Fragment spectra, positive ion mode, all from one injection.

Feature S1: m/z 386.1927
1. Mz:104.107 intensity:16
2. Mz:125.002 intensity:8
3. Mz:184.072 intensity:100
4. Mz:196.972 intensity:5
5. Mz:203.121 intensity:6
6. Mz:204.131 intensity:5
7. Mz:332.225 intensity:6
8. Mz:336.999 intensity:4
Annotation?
Tentatively the lipid LPC 7:0;O (C15H32NO8P, [M+H]+). This scan alone may not settle the call. tR 74 s.

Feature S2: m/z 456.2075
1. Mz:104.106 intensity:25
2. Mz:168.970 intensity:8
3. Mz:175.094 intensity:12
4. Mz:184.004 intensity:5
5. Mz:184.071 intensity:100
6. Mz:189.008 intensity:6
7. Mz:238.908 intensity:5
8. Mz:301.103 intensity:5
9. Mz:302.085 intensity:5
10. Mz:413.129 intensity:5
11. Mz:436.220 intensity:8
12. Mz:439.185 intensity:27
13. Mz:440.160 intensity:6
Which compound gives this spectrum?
Mass differences fit NH3 to 439.185. Small ions: 104.106 C5H14NO+. Often a marker: 104.106 (choline); isomers are possible. tR 140 s.

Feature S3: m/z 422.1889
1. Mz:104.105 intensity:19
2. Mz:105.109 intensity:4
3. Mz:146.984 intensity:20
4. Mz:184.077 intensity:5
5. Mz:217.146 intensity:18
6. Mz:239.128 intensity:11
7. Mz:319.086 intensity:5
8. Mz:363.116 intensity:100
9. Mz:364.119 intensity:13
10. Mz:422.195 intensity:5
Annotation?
Mass differences fit C3H9N to 363.116. Tentatively the lipid LPC 8:0;O (C16H34NO8P, [M+Na]+). Another ion of the same compound would help confirm this. tR 150 s.

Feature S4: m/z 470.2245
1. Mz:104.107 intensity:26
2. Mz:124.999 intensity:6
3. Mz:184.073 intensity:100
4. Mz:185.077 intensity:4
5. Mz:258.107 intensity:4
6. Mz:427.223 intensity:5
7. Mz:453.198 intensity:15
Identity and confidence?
Mass differences fit NH3 to 453.198. Small ions: 104.107 C5H14NO+. Often a marker: 104.107 (choline); isomers are possible. tR 166 s.

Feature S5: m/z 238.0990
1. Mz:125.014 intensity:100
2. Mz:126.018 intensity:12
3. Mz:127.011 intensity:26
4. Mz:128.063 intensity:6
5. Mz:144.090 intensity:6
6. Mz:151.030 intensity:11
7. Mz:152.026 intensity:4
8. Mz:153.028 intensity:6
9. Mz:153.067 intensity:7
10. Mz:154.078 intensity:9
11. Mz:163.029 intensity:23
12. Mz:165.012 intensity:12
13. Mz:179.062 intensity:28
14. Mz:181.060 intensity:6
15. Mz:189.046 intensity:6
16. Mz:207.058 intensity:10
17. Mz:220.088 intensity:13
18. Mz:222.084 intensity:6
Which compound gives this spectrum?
Mass differences fit H2O to 220.088, CH5N to 207.058. Assigned ions: 220.088 C13H15ClN+, 179.062 C11H12Cl+, 163.029 C10H8Cl+, 125.014 C7H6Cl+. Likely Ketamine, CNC1(c2ccccc2Cl)CCCCC1=O (C13H16ClNO, [M+H]+). Likely class: Benzene and substituted derivatives. tR 167 s.
Candidates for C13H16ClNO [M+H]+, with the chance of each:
Ketamine, CNC1(c2ccccc2Cl)CCCCC1=O 84%
1-(2-chlorophenyl)-2-methyliminocyclohexan-1-ol, CN=C1CCCCC1(O)c1ccccc1Cl 5%
none of these 11%

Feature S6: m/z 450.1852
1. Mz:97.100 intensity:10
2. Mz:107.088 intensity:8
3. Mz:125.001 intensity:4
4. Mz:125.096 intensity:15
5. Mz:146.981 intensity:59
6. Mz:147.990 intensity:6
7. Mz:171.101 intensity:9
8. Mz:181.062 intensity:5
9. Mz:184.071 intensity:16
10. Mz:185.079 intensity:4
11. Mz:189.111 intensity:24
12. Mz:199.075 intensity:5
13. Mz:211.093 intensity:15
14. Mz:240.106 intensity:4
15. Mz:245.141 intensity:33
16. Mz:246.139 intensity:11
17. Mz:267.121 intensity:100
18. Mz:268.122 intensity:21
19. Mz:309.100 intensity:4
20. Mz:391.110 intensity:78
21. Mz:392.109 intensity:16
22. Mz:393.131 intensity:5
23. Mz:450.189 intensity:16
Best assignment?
Mass differences fit C3H9N to 391.110. Peaks explained: 392.109 C13H24NNaO9P+, 391.110 C14H25NaO9P+, 189.111 C9H17O4+, 146.981 C2H5NaO4P+. Tentatively the lipid LPC 9:1;O2 (C17H34NO9P, [M+Na]+). tR 168 s.

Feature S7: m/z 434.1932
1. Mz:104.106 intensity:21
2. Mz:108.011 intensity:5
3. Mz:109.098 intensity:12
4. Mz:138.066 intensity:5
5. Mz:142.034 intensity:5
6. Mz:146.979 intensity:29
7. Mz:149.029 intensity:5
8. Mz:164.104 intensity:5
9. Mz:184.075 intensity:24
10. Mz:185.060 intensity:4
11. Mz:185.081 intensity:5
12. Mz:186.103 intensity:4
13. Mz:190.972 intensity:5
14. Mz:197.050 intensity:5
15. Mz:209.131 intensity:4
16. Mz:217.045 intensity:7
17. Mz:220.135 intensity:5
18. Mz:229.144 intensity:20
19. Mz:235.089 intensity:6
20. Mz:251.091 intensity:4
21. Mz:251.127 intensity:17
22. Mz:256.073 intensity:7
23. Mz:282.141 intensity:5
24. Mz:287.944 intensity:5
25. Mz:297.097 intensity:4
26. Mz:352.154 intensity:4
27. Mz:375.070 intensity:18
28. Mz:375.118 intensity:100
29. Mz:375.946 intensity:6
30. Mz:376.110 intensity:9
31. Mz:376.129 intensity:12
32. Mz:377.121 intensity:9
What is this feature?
Mass differences fit C3H9N to 375.118. Ion C17H34NNaO8P+, likely [M+Na]+ of C17H34NO8P; structure open. Likely class: Glycerophospholipids. This scan alone may not settle the call. tR 178 s.

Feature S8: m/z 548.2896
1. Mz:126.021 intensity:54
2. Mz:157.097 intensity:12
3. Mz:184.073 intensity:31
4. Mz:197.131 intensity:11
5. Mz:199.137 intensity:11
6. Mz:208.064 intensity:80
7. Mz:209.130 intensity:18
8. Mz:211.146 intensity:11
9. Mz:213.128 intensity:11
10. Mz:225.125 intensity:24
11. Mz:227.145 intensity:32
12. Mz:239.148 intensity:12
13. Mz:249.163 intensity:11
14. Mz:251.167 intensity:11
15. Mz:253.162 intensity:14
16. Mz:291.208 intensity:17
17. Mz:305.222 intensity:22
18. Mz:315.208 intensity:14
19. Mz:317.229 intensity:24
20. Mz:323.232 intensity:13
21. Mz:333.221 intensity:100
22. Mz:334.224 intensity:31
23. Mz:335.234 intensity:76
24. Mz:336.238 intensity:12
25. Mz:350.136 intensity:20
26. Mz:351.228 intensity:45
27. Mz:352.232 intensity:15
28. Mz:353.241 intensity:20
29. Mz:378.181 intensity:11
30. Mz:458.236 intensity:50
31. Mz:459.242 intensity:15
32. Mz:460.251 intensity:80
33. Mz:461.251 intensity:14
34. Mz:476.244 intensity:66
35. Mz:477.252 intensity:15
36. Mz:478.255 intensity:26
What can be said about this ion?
Ranked ion formulas (unconfirmed): C26H46NO9S+ 0.15. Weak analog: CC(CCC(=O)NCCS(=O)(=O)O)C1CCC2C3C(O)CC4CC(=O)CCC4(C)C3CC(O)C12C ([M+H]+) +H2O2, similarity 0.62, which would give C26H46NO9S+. tR 213 s.

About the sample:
Source given for the study: animalia
MS platform: maXis
Preparation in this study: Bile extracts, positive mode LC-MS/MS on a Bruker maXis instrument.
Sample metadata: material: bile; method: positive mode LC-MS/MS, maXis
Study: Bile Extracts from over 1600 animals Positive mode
